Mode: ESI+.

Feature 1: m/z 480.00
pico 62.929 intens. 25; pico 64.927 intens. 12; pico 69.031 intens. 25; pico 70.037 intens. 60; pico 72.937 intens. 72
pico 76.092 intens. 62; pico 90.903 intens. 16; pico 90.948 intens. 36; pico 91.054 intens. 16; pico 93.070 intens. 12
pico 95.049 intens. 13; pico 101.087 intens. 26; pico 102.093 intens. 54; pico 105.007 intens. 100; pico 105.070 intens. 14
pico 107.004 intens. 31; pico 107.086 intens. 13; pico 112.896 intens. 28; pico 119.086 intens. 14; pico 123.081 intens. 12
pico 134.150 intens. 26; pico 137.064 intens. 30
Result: Small ions: 119.086 C9H11+, 105.070 C8H9+, 91.054 C7H7+. Elutes at 13.9 min.

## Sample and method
Study organism: Water
Method: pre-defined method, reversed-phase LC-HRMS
Material: drinking water passive sampler extract
